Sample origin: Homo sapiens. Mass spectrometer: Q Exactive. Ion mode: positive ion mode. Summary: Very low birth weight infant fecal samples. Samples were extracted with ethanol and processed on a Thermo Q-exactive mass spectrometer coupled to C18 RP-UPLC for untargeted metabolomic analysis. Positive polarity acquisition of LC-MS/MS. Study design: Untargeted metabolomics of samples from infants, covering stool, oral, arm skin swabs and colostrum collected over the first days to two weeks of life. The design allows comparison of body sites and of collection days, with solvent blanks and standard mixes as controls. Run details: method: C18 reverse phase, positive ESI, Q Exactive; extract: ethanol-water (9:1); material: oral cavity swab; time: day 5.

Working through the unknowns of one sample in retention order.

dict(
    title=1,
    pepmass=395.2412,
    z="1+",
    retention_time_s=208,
    ms2=[(71.0495, 6.0, "C4H7O+"), (81.0701, 5.9, "C6H9+"), (93.0700, 6.5, "C7H9+"), (95.0857, 6.5, "C7H11+"), (99.0442, 9.0, "C5H7O2+"), (107.0856, 7.2, "C8H11+"), (109.1014, 6.4, "C8H13+"), (121.1012, 6.5, "C9H13+"), (125.0962, 11.9, "C8H13O+"), (127.1119, 9.3, "C8H15O+"), (133.1013, 6.1, "C10H13+"), (155.1066, 7.4, "C9H15O2+"), (245.0701, 5.6), (395.2434, 100.0, "C22H35O6+ (precursor)")]
)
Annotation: Best ion formula, uncertain: C22H35O6+.
Structure candidates for C22H34O6 [M+H]+, most likely first: CC1(C)OC2(CCC(C)(C3CCC(C4(C)CCC(=O)O4)O3)O2)C2(C)CCC1O2 23% | not listed 77%

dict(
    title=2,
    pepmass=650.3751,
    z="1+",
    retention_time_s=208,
    ms2=[(67.0546, 14.8, "C5H7+"), (83.0857, 14.3, "C6H11+"), (97.1012, 36.2, "C7H13+"), (107.0856, 13.7, "C8H11+"), (109.1013, 18.3, "C8H13+"), (125.0962, 54.8, "C8H13O+"), (173.1175, 16.3, "C9H17O3+"), (189.1124, 55.8, "C9H17O4+"), (227.1279, 100.0, "C12H19O4+"), (228.1308, 14.7), (245.1376, 14.7, "C12H21O5+"), (415.2326, 17.7, "C21H35O8+"), (427.2328, 14.1, "C22H35O8+"), (445.2421, 21.5, "C22H37O9+")]
)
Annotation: Best ion formula, uncertain: C31H56NO13+.

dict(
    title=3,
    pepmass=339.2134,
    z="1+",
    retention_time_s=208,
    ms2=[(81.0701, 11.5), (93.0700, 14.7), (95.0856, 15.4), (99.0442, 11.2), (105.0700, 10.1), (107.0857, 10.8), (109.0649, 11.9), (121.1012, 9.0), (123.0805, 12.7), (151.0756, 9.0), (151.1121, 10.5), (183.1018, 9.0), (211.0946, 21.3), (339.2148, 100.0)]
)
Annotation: Low-mass fragments fit 121.1012 C9H13+, 107.0857 C8H11+, 105.0700 C8H9+, 95.0856 C7H11+, 93.0700 C7H9+, 81.0701 C6H9+.

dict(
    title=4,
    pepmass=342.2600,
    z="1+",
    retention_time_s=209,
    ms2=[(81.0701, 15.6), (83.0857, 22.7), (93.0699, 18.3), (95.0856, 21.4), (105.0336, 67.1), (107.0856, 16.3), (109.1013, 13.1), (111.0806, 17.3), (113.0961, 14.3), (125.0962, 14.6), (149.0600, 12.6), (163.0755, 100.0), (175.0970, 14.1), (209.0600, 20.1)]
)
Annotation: Low-mass fragments fit 109.1013 C8H13+, 107.0856 C8H11+, 95.0856 C7H11+, 93.0699 C7H9+, 83.0857 C6H11+, 81.0701 C6H9+.

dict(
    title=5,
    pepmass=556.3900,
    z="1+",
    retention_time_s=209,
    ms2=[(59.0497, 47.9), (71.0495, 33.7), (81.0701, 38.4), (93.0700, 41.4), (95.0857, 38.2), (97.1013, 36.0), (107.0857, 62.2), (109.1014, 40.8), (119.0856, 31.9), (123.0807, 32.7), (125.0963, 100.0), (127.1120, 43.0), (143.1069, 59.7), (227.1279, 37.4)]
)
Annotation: Low-mass fragments fit 119.0856 C9H11+, 109.1014 C8H13+, 107.0857 C8H11+, 97.1013 C7H13+, 95.0857 C7H11+, 93.0700 C7H9+, 81.0701 C6H9+, 59.0497 C3H7O+.

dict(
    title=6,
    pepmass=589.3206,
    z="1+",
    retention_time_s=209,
    ms2=[(55.0547, 17.8, "C4H7+"), (83.0857, 38.3, "C6H11+"), (97.1013, 45.8, "C7H13+"), (107.0856, 16.3, "C8H11+"), (111.0805, 17.8, "C7H11O+"), (125.0962, 70.9, "C8H13O+"), (153.0911, 20.6, "C9H13O2+"), (175.0968, 23.3, "C8H15O4+"), (189.1123, 56.9, "C9H17O4+"), (213.1123, 39.2, "C11H17O4+"), (227.1281, 100.0, "C12H19O4+"), (245.1382, 20.2, "C12H21O5+"), (383.2067, 23.3, "C20H31O7+"), (401.2174, 31.2, "C20H33O8+")]
)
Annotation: Best ion formula, uncertain: C29H49O12+.

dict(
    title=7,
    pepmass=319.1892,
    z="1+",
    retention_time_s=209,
    ms2=[(55.0184, 8.7, "C3H3O+"), (67.0547, 4.7, "C5H7+"), (81.0701, 13.1, "C6H9+"), (83.0857, 4.3, "C6H11+"), (95.0856, 6.0, "C7H11+"), (97.1014, 6.9, "C7H13+"), (107.0857, 5.1, "C8H11+"), (113.0598, 49.0, "C6H9O2+"), (114.0631, 4.2), (123.1170, 9.4, "C9H15+"), (125.0961, 9.4, "C8H13O+"), (127.0755, 6.6, "C7H11O2+"), (141.0912, 4.0, "C8H13O2+"), (319.1889, 100.0, "C17H28NaO4+ (precursor)")]
)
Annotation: C17H28NaO4+; most likely C17H28O4 as [M+Na]+. No structure assigned.

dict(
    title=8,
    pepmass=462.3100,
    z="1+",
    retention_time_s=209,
    ms2=[(81.0701, 43.1, "C6H9+"), (93.0699, 28.7, "C7H9+"), (95.0856, 39.7, "C7H11+"), (97.1013, 33.5, "C7H13+"), (107.0856, 50.4, "C8H11+"), (109.1014, 28.4, "C8H13+"), (119.0857, 28.2, "C9H11+"), (125.0962, 59.9, "C8H13O+"), (189.1122, 35.4, "C9H17O4+"), (201.1486, 38.8, "C11H21O3+"), (227.1280, 100.0, "C12H19O4+"), (245.1382, 48.2, "C12H21O5+"), (275.1621, 32.4), (427.2700, 60.5, "C23H39O7+ loss of H2O + NH3")]
)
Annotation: C23H44NO8+; most likely C23H40O8 as [M+NH4]+. No structure assigned.

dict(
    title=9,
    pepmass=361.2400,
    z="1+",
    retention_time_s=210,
    ms2=[(81.0700, 14.8, "C6H9+"), (95.0856, 24.0, "C7H11+"), (99.0442, 15.1, "C5H7O2+"), (105.0336, 24.5, "C7H5O+"), (107.0856, 19.4, "C8H11+"), (109.0649, 19.6, "C7H9O+"), (109.1012, 17.0, "C8H13+"), (111.0806, 24.6, "C7H11O+"), (121.1013, 15.9, "C9H13+"), (125.0962, 20.1, "C8H13O+"), (155.1069, 42.5, "C9H15O2+"), (163.0755, 38.9, "C10H11O2+"), (279.1953, 25.3, "C17H27O3+ loss of C5H6O"), (361.2357, 100.0, "C22H33O4+ (precursor)")]
)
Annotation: Best ion formula, uncertain: C22H33O4+. Another ion of the same compound would help confirm this.

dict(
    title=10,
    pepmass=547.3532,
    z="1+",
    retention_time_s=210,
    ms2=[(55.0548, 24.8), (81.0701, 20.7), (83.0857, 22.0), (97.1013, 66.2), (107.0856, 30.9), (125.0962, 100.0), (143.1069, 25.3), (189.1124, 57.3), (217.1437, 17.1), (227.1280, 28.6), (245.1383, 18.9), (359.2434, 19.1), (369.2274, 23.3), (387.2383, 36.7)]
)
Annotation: Low-mass fragments fit 107.0856 C8H11+, 97.1013 C7H13+, 83.0857 C6H11+, 81.0701 C6H9+, 55.0548 C4H7+.

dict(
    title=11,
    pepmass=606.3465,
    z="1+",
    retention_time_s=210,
    ms2=[(83.0858, 25.4, "C6H11+"), (97.1013, 35.9, "C7H13+"), (107.0857, 15.5, "C8H11+"), (125.0963, 54.7, "C8H13O+"), (153.0912, 15.1, "C9H13O2+"), (175.0968, 17.9, "C8H15O4+"), (189.1124, 52.8, "C9H17O4+"), (213.1124, 35.3, "C11H17O4+"), (227.1282, 100.0, "C12H19O4+"), (241.1435, 13.4, "C13H21O4+"), (245.1385, 19.7, "C12H21O5+"), (383.2061, 22.6, "C20H31O7+"), (401.2167, 35.4, "C20H33O8+"), (415.2329, 16.1, "C21H35O8+")]
)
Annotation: Best ion formula, uncertain: C29H52NO12+.

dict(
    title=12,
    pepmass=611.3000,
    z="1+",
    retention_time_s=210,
    ms2=[(59.0497, 56.2, "C3H7O+"), (81.0701, 58.3, "C6H9+"), (93.0701, 61.8, "C7H9+"), (95.0858, 46.6, "C7H11+"), (97.1014, 60.3, "C7H13+"), (99.0444, 53.4, "C5H7O2+"), (107.0858, 78.6, "C8H11+"), (109.0648, 50.0, "C7H9O+"), (123.0416, 45.3, "C5H8NaO2+"), (123.0806, 50.8), (125.0964, 100.0, "C8H13O+"), (133.1014, 54.2, "C10H13+"), (211.0945, 62.3, "C9H16NaO4+"), (227.1278, 60.9, "C12H19O4+")]
)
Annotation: Best ion formula, uncertain: C29H48NaO12+.

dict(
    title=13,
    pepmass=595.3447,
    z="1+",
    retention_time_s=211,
    ms2=[(59.0497, 15.7, "C3H7O+"), (81.0700, 14.2, "C6H9+"), (89.0598, 15.6, "C4H9O2+"), (93.0699, 13.8, "C7H9+"), (95.0858, 14.5, "C7H11+"), (107.0856, 18.2, "C8H11+"), (109.1012, 16.8, "C8H13+"), (121.1010, 11.9, "C9H13+"), (125.0962, 27.4, "C8H13O+"), (165.0903, 11.6, "C10H13O2+"), (193.1208, 11.2), (351.2147, 30.1, "C20H31O5+"), (407.2433, 16.3, "C23H35O6+"), (595.3478, 100.0, "C32H51O10+ (precursor)")]
)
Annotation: Best ion formula, uncertain: C32H51O10+. This scan alone may not settle the call.

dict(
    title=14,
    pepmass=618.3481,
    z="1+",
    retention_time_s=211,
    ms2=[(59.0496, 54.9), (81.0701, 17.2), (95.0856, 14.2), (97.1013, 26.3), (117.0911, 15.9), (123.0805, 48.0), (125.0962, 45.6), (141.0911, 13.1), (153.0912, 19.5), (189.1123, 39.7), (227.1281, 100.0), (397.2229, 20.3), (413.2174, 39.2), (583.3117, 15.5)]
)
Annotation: Neutral losses: H2O + NH3 to 583.3117. Low-mass fragments fit 97.1013 C7H13+, 95.0856 C7H11+, 81.0701 C6H9+, 59.0496 C3H7O+. Tentative formulas, best first: C30H52NO12+, score 0.32.

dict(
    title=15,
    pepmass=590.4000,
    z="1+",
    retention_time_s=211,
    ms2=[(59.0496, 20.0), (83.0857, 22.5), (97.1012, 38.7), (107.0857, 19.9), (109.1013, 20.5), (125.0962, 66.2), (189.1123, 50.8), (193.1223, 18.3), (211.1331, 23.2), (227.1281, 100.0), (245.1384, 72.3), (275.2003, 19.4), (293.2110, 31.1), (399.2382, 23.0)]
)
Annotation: Low-mass fragments fit 109.1013 C8H13+, 107.0857 C8H11+, 97.1012 C7H13+, 83.0857 C6H11+, 59.0496 C3H7O+.

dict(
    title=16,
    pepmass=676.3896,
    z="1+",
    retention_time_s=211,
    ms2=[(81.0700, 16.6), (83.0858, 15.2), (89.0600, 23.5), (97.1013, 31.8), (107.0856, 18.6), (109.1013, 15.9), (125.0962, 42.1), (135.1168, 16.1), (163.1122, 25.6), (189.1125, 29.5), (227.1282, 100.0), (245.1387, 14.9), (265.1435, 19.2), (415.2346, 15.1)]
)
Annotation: Low-mass fragments fit 135.1168 C10H15+, 109.1013 C8H13+, 107.0856 C8H11+, 97.1013 C7H13+, 89.0600 C4H9O2+, 83.0858 C6H11+, 81.0700 C6H9+. Commonly read as 89.0600 (polyethylene glycol unit), though other structures fit. Tentative formulas, best first: C33H58NO13+, score 0.34.

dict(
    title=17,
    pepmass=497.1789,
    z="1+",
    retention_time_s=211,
    ms2=[(69.0703, 8.0, "C5H9+"), (89.0598, 21.6, "C4H9O2+"), (93.0700, 7.4, "C7H9+"), (95.0856, 9.7, "C7H11+"), (97.1013, 8.4, "C7H13+"), (99.0441, 11.5, "C5H7O2+"), (107.0857, 8.7, "C8H11+"), (109.1013, 9.1, "C8H13+"), (125.0962, 8.5, "C8H13O+"), (133.0861, 15.0, "C6H13O3+"), (133.1012, 8.6, "C10H13+"), (233.0788, 19.8, "C11H14NaO4+"), (283.1749, 6.8), (497.1786, 100.0, "C25H30NaO9+ (precursor)")]
)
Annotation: C25H30NaO9+; most likely C25H30O9 as [M+Na]+. No structure assigned. This scan alone may not settle the call.

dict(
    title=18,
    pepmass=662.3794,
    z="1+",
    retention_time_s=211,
    ms2=[(59.0496, 38.1, "C3H7O+"), (81.0699, 26.2, "C6H9+"), (83.0858, 30.0, "C6H11+"), (93.0699, 22.9, "C7H9+"), (97.1012, 32.1, "C7H13+"), (107.0856, 24.6, "C8H11+"), (109.1013, 21.6, "C8H13+"), (121.1014, 22.8, "C9H13+"), (125.0962, 56.2, "C8H13O+"), (163.1119, 20.0, "C11H15O+"), (189.1123, 29.6, "C9H17O4+"), (191.1066, 21.9, "C12H15O2+"), (213.1126, 42.1, "C11H17O4+"), (227.1279, 100.0, "C12H19O4+")]
)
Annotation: Best ion formula, uncertain: C32H56NO13+. This scan alone may not settle the call.

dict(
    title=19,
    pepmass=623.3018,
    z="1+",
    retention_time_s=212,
    ms2=[(81.0701, 25.2, "C6H9+"), (83.0857, 21.0, "C6H11+"), (97.1012, 40.7, "C7H13+"), (107.0858, 23.5, "C8H11+"), (123.0804, 24.7), (125.0962, 66.0, "C8H13O+"), (185.1325, 24.5, "C14H17+"), (189.1123, 54.4, "C9H17O4+"), (209.0787, 85.6, "C9H14NaO4+"), (211.0944, 35.8, "C9H16NaO4+"), (227.1283, 63.6, "C12H19O4+"), (435.2004, 31.4), (437.2131, 23.1, "C21H34NaO8+"), (623.3018, 100.0, "C30H48NaO12+ (precursor)")]
)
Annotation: Best ion formula, uncertain: C30H48NaO12+.

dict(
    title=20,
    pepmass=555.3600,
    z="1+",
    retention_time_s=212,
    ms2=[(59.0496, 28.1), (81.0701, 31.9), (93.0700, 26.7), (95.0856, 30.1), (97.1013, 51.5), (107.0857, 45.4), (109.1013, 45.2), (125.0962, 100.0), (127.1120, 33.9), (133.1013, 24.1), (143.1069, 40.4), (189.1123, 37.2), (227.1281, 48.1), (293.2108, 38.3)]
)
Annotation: Low-mass fragments fit 133.1013 C10H13+, 109.1013 C8H13+, 107.0857 C8H11+, 97.1013 C7H13+, 95.0856 C7H11+, 93.0700 C7H9+, 81.0701 C6H9+, 59.0496 C3H7O+. Tentative formulas, best first: C34H52O4P+, score 0.15.

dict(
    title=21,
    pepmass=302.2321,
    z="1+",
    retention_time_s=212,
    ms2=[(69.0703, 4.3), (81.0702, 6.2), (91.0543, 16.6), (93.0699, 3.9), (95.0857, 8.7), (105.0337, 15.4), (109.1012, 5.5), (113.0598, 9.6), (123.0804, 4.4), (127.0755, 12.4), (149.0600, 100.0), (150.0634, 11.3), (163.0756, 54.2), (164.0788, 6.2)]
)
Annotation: Tentative formulas, best first: C16H32NO4+, score 0.51. Assuming C16H32NO4+: assigned ions: 163.0756 C10H11O2+, 149.0600 C9H9O2+, 127.0755 C7H11O2+, 113.0598 C6H9O2+, 109.1012 C8H13+, 105.0337 C7H5O+, 95.0857 C7H11+, 91.0543 C7H7+, 81.0702 C6H9+, 69.0703 C5H9+.

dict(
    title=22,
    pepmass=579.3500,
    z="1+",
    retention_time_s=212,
    ms2=[(55.0548, 35.5, "C4H7+"), (59.0497, 60.6, "C3H7O+"), (81.0701, 35.9, "C6H9+"), (83.0858, 46.3, "C6H11+"), (95.0857, 31.1, "C7H11+"), (97.1013, 56.4, "C7H13+"), (107.0855, 47.7, "C8H11+"), (111.0805, 28.6, "C7H11O+"), (125.0963, 100.0, "C8H13O+"), (175.0968, 31.9, "C8H15O4+"), (189.1122, 64.0, "C9H17O4+"), (227.1281, 76.8, "C12H19O4+"), (363.2150, 52.3, "C21H31O5+"), (579.3536, 90.0, "C32H51O9+ (precursor)")]
)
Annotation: Best ion formula, uncertain: C32H51O9+. This scan alone may not settle the call.

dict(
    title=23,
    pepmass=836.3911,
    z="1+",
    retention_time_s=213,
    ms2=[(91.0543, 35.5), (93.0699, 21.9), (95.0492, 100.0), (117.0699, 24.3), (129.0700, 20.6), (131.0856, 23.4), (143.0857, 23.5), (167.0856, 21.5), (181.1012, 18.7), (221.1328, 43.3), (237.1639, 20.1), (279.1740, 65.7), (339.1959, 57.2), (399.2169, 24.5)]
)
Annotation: Low-mass fragments fit 143.0857 C11H11+, 131.0856 C10H11+, 129.0700 C10H9+, 117.0699 C9H9+, 93.0699 C7H9+, 91.0543 C7H7+. Commonly read as 91.0543 (benzyl or tropylium), though other structures fit.

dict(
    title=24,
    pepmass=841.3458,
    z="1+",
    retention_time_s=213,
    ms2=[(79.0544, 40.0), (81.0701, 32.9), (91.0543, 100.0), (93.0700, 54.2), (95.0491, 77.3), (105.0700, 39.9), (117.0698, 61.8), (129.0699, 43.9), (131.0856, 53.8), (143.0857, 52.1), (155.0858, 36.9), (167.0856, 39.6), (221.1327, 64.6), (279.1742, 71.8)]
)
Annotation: Low-mass fragments fit 155.0858 C12H11+, 143.0857 C11H11+, 131.0856 C10H11+, 129.0699 C10H9+, 117.0698 C9H9+, 105.0700 C8H9+, 93.0700 C7H9+, 91.0543 C7H7+, 81.0701 C6H9+, 79.0544 C6H7+. Commonly read as 91.0543 (benzyl or tropylium), though other structures fit.

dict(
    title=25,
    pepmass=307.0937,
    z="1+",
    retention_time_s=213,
    ms2=[(73.0652, 15.5, "C4H9O+"), (81.0701, 22.2, "C6H9+"), (93.0701, 15.7, "C7H9+"), (95.0857, 29.3, "C7H11+"), (97.1013, 15.9), (107.0858, 18.8, "C8H11+"), (109.1014, 23.1), (125.0963, 20.0), (127.1118, 20.6), (134.0965, 16.8), (191.1070, 18.9), (245.0695, 28.9), (289.1792, 30.4), (307.0936, 100.0, "C17H16NaO4+ (precursor)")]
)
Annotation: C17H16NaO4+; most likely C17H16O4 as [M+Na]+. No structure assigned. This scan alone may not settle the call.

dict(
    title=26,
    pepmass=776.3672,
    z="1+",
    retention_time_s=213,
    ms2=[(91.0542, 26.5, "C7H7+"), (93.0700, 20.8, "C7H9+"), (95.0492, 39.5, "C6H7O+"), (117.0699, 28.3, "C9H9+"), (129.0701, 22.4, "C10H9+"), (131.0858, 21.5, "C10H11+"), (167.0856, 21.1, "C13H11+"), (181.1015, 23.1, "C14H13+"), (195.1170, 28.4, "C15H15+"), (221.1332, 26.3, "C17H17+"), (227.1278, 19.6, "C12H19O4+"), (279.1743, 100.0, "C20H23O+"), (339.1960, 69.4, "C22H27O3+"), (399.2153, 19.9, "C24H31O5+")]
)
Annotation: C36H58NO17+; most likely C36H54O17 as [M+NH4]+. No structure assigned.

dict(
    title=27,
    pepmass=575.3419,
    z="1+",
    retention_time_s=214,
    ms2=[(55.0547, 18.1, "C4H7+"), (59.0496, 20.1, "C3H7O+"), (83.0857, 20.6, "C6H11+"), (97.1013, 61.8, "C7H13+"), (107.0856, 23.4, "C8H11+"), (125.0962, 100.0, "C8H13O+"), (143.1068, 17.2, "C8H15O2+"), (171.1019, 17.7, "C9H15O3+"), (189.1123, 79.0, "C9H17O4+"), (227.1281, 89.7, "C12H19O4+"), (245.1384, 21.9, "C12H21O5+"), (369.2277, 25.5, "C20H33O6+"), (387.2383, 37.3, "C20H35O7+"), (415.2327, 16.6, "C21H35O8+")]
)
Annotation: Best ion formula, uncertain: C29H51O11+.

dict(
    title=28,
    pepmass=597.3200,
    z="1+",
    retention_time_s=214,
    ms2=[(81.0701, 11.8, "C6H9+"), (83.0857, 12.5, "C6H11+"), (93.0699, 11.7, "C7H9+"), (97.1014, 23.2, "C7H13+"), (99.0444, 12.6, "C5H7O2+"), (107.0856, 18.0, "C8H11+"), (125.0963, 34.5, "C8H13O+"), (143.1068, 11.6, "C8H15O2+"), (183.1005, 13.8), (189.1111, 12.7, "C9H17O4+"), (211.0945, 32.0, "C9H16NaO4+"), (227.1273, 22.3, "C12H19O4+"), (409.2172, 26.3, "C20H34NaO7+"), (597.3289, 100.0, "C29H50NaO11+ (precursor)")]
)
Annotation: Best ion formula, uncertain: C29H50NaO11+.

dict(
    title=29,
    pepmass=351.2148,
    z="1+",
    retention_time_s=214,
    ms2=[(71.0859, 11.1, "C5H11+"), (81.0701, 4.8, "C6H9+"), (93.0701, 5.4, "C7H9+"), (95.0856, 6.0, "C7H11+"), (97.1012, 8.0, "C7H13+"), (99.0442, 6.5, "C5H7O2+"), (99.0805, 17.6, "C6H11O+"), (107.0856, 6.6, "C8H11+"), (125.0961, 14.9, "C8H13O+"), (149.0599, 5.2, "C9H9O2+"), (189.1125, 8.2, "C9H17O4+"), (315.2179, 14.6, "C17H31O5+ loss of CHNa"), (316.2207, 5.2), (351.2148, 100.0, "C18H32NaO5+ (precursor)")]
)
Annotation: C18H32NaO5+; most likely C18H32O5 as [M+Na]+. No structure assigned. This scan alone may not settle the call.
